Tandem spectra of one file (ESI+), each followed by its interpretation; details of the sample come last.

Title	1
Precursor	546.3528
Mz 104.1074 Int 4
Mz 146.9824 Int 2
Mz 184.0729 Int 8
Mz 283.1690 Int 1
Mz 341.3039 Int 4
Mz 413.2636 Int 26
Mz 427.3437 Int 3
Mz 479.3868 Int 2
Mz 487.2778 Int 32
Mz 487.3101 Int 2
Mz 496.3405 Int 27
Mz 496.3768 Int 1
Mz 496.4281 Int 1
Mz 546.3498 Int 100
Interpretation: A weak lead: LPC 18:0, C26H54NO7P, [M+Na]+. Estimated probability 0.65. tR 3.2 min.
Fragment ions: 104.1074 = C5H14NO+ | 146.9824 = C2H5NaO4P+ | 341.3039 = C21H41O3+ | 487.2778 = C23H45NaO7P+ (loss of C3H9N) | 496.3405 = C24H51NO7P+ (loss of C2H3Na) | 546.3498 = C26H54NNaO7P+ (precursor)

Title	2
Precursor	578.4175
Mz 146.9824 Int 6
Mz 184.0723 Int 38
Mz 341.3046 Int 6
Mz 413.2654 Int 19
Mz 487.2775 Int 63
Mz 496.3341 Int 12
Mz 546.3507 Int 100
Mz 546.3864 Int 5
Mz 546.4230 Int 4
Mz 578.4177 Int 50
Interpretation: Ion formula probably C30H61NO7P+. Some main peaks are unassigned, so the spectrum may be mixed. tR 3.2 min.

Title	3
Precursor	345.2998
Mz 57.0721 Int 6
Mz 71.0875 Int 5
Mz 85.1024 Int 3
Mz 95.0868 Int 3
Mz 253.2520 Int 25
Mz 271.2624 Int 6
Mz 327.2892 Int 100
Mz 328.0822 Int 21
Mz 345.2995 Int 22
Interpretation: A weak lead: MG 17:0, C20H40O4, [M+H]+. Estimated probability 0.62. tR 3.3 min.
Fragment ions: 253.2520 = C17H33O+ (loss of C3H8O3) | 271.2624 = C17H35O2+ (loss of C3H6O2) | 327.2892 = C20H39O3+ (loss of H2O) | 345.2995 = C20H41O4+ (precursor)

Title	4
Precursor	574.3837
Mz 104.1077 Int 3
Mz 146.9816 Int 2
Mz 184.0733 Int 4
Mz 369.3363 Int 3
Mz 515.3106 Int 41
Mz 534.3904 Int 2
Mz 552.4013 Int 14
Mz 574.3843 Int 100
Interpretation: Likely formula C28H58NO7P ([M+Na]+, ion C28H58NNaO7P+). Likely class: Glycerophospholipids. Estimated probability 0.98. tR 3.4 min.
Fragment ions: 104.1077 = C5H14NO+ | 369.3363 = C23H45O3+ | 515.3106 = C25H49NaO7P+ (loss of C3H9N) | 574.3843 = C28H58NNaO7P+ (precursor)

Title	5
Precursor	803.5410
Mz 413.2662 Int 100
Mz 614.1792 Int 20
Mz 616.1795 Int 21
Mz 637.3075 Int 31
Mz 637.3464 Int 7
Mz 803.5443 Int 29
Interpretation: Ion formula probably C48H76NaO8+. Estimated probability 0.54. tR 3.4 min.

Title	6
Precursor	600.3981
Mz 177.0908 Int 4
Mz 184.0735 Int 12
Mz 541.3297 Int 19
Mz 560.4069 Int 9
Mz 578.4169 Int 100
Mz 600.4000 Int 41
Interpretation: The ion is C30H60NNaO7P+. This ion alone may not settle the call. Some main peaks are unassigned, so the spectrum may be mixed. tR 3.4 min.

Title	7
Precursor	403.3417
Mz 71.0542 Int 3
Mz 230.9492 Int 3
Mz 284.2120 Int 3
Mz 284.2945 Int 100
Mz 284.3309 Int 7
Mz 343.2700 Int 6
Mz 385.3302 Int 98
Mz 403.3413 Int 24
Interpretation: Losses from the precursor: H2O to 385.3302. Formula candidates: C24H43N4O+ (54% of fragment height). tR 3.5 min.

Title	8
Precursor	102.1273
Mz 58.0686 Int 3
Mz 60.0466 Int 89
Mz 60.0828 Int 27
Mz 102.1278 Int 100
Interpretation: Ion formula probably C6H16N+. tR 3.5 min.

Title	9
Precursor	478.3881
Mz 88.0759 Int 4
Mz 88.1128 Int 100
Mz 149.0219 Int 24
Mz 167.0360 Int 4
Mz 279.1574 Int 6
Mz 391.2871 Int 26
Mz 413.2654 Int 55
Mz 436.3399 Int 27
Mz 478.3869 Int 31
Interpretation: The ion is C29H52NO4+. A better scan would help confirm this. Estimated probability 0.95. tR 3.6 min.
Fragment ions: 88.0759 = C4H10NO+ | 88.1128 = C5H14N+ | 279.1574 = C16H23O4+ | 391.2871 = C24H39O4+ (loss of C5H13N) | 436.3399 = C26H46NO4+ (loss of C3H6) | 478.3869 = C29H52NO4+ (precursor)

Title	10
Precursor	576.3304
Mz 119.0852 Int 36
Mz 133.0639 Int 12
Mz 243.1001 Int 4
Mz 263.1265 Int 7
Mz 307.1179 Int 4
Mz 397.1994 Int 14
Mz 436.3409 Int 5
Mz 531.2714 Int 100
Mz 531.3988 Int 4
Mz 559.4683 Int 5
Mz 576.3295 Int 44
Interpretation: Losses from the precursor: C2H7N to 531.2714. Formula candidates: C28H51NO9P+ (81% of fragment height). If right, neutral C28H50NO9P, [M+H]+. If C28H51NO9P+: fragment formulas: 531.2714 C26H44O9P+, 436.3409 C26H46NO4+, 397.1994 C17H34O8P+, 263.1265 C15H19O4+, 133.0639 C9H9O+, 119.0852 C9H11+. tR 3.6 min.

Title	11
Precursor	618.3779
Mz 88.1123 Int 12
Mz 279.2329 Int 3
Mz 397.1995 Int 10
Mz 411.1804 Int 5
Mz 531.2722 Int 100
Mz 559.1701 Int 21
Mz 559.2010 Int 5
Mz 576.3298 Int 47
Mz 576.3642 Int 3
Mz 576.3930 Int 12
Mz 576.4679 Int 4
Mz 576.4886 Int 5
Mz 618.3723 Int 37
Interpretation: Losses from the precursor: C3H6 to 576.3298. By mass alone: 88.1123 C5H14N+. tR 3.6 min.

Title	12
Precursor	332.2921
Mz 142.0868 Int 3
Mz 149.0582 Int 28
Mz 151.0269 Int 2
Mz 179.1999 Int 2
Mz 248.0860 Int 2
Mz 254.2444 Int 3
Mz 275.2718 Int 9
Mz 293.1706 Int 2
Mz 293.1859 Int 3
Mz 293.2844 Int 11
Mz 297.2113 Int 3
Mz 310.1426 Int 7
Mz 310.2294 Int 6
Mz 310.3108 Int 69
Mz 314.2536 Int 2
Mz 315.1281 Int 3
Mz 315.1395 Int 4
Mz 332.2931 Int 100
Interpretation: Ion formula probably C20H39NNaO+. tR 3.6 min.

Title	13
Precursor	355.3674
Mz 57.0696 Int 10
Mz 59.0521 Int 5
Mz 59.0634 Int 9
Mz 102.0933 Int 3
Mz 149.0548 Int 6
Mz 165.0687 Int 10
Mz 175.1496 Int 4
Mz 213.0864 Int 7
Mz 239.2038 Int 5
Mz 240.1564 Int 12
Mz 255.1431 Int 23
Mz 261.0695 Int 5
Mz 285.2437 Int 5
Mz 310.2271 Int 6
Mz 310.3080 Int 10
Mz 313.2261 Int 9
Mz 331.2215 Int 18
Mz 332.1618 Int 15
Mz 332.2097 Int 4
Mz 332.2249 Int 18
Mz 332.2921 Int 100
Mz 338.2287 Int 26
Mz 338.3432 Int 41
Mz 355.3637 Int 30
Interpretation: Ion formula probably C22H47N2O+. A better scan would help confirm this. tR 3.7 min.

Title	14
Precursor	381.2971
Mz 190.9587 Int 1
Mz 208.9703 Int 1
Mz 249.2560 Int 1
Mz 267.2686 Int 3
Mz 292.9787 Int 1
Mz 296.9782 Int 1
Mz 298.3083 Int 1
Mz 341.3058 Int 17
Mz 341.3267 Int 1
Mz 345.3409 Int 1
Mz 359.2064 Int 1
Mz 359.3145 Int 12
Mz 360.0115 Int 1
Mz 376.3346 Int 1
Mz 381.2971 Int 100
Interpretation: A weak lead: MG 18:0, C21H42O4, [M+Na]+. This ion alone may not settle the call. Estimated probability 0.59. tR 3.7 min.
Fragment ions: 267.2686 = C18H35O+ | 341.3058 = C21H41O3+ (loss of HNaO) | 381.2971 = C21H42NaO4+ (precursor)

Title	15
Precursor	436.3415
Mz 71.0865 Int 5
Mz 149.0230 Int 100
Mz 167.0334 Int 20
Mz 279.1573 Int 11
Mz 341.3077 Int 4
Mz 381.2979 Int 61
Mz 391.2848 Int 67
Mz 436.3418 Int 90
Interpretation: Likely formula C26H42O4 ([M+NH4]+, ion C26H46NO4+). Likely class: Benzene and substituted derivatives. A better scan would help confirm this. Estimated probability 0.86. tR 3.7 min.
Fragment ions: 71.0865 = C5H11+ | 149.0230 = C8H5O3+ | 167.0334 = C8H7O4+ | 279.1573 = C16H23O4+ | 381.2979 = C23H41O4+ (loss of C3H5N) | 391.2848 = C24H39O4+ (loss of C2H7N) | 436.3418 = C26H46NO4+ (precursor)

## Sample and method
Organism: Mus musculus
Preparation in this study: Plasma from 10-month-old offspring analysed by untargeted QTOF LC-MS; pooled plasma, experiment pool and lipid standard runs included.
Material: plasma
Treatment: maternal control diet, no BPA
Time: 10 months
Project: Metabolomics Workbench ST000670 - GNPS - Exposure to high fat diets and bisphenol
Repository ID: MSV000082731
